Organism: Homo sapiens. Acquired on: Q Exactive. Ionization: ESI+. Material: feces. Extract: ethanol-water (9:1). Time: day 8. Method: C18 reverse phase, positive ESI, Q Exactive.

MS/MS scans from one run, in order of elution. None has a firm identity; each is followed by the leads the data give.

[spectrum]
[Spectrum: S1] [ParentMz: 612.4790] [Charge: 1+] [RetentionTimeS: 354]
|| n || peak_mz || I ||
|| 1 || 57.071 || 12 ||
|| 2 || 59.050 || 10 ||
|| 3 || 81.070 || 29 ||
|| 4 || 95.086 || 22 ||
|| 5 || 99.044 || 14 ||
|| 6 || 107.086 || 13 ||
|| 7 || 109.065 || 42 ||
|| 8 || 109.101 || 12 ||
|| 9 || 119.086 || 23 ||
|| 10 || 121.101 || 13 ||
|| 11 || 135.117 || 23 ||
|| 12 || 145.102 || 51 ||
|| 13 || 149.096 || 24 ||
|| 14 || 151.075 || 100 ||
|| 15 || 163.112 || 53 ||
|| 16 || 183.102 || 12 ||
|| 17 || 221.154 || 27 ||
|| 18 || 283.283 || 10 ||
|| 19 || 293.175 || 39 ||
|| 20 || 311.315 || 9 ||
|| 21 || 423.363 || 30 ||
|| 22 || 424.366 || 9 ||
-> Tentative composition C35H66NO7+. This scan alone may not settle the call.
Annotated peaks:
m/z 57.071 C4H9+
m/z 59.050 C3H7O+
m/z 81.070 C6H9+
m/z 95.086 C7H11+
m/z 99.044 C5H7O2+
m/z 107.086 C8H11+
m/z 109.065 C7H9O+
m/z 109.101 C8H13+
m/z 119.086 C9H11+
m/z 121.101 C9H13+
m/z 135.117 C10H15+
m/z 145.102 C11H13+
m/z 149.096 C10H13O+
m/z 151.075 C9H11O2+
m/z 163.112 C11H15O+
m/z 183.102 C10H15O3+
m/z 221.154 C14H21O2+
m/z 293.175 C17H25O4+

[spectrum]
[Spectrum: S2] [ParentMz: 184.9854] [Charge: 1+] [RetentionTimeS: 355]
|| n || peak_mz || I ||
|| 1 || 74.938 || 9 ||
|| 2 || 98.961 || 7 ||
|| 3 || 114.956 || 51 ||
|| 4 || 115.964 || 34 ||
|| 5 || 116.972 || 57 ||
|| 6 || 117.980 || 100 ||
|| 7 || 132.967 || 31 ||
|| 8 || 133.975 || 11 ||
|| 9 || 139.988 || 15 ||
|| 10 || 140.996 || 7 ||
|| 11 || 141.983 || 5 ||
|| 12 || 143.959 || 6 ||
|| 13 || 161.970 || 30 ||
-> Likely inorganic or metal-containing ion.

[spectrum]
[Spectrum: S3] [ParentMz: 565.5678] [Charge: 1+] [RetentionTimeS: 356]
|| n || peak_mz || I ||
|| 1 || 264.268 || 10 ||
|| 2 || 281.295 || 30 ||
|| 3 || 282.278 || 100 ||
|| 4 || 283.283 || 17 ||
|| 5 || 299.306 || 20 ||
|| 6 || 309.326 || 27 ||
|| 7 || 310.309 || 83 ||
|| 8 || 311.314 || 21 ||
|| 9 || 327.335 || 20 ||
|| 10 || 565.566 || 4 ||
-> [M+H]+ of C36H72N2O2; probably N-[2-(hexadecanoylamino)ethyl]octadecanamide, CCCCCCCCCCCCCCCCCC(=O)NCCNC(=O)CCCCCCCCCCCCCCC or a near isomer. Likely class: Fatty Acyls.
Structure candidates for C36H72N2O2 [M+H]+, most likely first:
N-[2-(hexadecanoylamino)ethyl]octadecanamide, CCCCCCCCCCCCCCCCCC(=O)NCCNC(=O)CCCCCCCCCCCCCCC: 0.73
something else: 0.27
Annotated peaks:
m/z 264.268 C18H34N+
m/z 281.295 C18H37N2+
m/z 282.278 C18H36NO+
m/z 299.306 C18H39N2O+
m/z 309.326 C20H41N2+
m/z 310.309 C20H40NO+
m/z 565.566 C36H73N2O2+ (precursor)

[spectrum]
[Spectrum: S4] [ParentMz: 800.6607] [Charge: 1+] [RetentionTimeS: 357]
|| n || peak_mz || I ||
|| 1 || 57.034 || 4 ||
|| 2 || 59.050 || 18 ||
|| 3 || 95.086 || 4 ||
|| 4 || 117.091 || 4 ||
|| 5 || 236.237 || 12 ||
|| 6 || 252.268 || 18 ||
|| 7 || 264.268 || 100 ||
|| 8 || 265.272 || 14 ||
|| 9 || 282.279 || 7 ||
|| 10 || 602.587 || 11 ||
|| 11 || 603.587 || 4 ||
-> Tentative composition C46H90NO9+.
Annotated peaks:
m/z 57.034 C3H5O+
m/z 59.050 C3H7O+
m/z 95.086 C7H11+
m/z 117.091 C6H13O2+
m/z 236.237 C16H30N+
m/z 252.268 C17H34N+
m/z 264.268 C18H34N+
m/z 282.279 C18H36NO+
m/z 602.587 C40H76NO2+

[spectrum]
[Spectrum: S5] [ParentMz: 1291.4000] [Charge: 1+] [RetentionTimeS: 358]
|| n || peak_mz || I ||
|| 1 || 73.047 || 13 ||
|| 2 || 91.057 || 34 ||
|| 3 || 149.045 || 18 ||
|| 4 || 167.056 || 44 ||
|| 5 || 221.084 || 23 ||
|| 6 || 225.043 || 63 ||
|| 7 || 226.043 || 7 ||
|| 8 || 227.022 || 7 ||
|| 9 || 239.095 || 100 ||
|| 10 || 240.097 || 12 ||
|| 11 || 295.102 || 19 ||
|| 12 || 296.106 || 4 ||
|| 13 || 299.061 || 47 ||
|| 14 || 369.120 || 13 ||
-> Likely siloxane background ion.

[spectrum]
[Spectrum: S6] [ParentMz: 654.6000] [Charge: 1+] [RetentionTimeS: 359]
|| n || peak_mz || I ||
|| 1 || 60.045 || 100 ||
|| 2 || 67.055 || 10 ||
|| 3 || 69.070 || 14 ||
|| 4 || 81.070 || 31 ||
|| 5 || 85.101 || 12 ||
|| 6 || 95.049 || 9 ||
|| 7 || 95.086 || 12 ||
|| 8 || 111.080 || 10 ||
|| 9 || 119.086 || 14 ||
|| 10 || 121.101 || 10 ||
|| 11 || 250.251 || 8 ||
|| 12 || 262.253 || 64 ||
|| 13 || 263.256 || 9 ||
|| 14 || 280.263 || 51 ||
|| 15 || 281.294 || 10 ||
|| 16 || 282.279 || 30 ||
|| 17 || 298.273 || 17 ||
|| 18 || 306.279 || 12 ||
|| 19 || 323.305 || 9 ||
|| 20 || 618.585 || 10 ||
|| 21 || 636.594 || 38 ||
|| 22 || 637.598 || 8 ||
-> Tentatively the lipid Cer 40:1;O4 (C40H79NO5, [M+H]+).
Annotated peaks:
m/z 60.045 C2H6NO+
m/z 67.055 C5H7+
m/z 69.070 C5H9+
m/z 81.070 C6H9+
m/z 85.101 C6H13+
m/z 95.049 C6H7O+
m/z 95.086 C7H11+
m/z 111.080 C7H11O+
m/z 119.086 C9H11+
m/z 121.101 C9H13+
m/z 262.253 C18H32N+
m/z 280.263 C18H34NO+
m/z 282.279 C18H36NO+
m/z 298.273 C18H36NO2+
m/z 306.279 C20H36NO+
m/z 618.585 C40H76NO3+ loss of 2 H2O
m/z 636.594 C40H78NO4+ loss of H2O

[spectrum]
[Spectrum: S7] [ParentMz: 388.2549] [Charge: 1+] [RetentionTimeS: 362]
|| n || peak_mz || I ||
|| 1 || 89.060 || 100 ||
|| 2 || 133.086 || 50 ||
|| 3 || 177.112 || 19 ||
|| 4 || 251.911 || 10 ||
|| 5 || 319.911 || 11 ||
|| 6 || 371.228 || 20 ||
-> Likely Octaethylene glycol, OCCOCCOCCOCCOCCOCCOCCOCCO (C16H34O9, [M+NH4]+). Likely class: Organooxygen compounds.
Structure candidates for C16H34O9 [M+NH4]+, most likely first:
Octaethylene glycol, OCCOCCOCCOCCOCCOCCOCCOCCO: 0.88
something else: 0.12
Annotated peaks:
m/z 89.060 C4H9O2+ from *CCOCCO
m/z 133.086 C6H13O3+ from *CCOCCOCCO
m/z 177.112 C8H17O4+ from *CCOCCOCCOCCO
m/z 371.228 C16H35O9+ loss of NH3

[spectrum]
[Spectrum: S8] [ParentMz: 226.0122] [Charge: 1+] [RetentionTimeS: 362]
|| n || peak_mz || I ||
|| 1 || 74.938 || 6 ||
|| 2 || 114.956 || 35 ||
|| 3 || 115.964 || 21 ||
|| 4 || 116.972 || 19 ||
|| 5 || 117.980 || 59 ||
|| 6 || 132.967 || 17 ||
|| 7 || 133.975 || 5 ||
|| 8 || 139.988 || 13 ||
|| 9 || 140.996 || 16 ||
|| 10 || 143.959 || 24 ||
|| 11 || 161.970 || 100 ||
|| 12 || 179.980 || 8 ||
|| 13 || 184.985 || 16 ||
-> Likely inorganic or metal-containing ion.
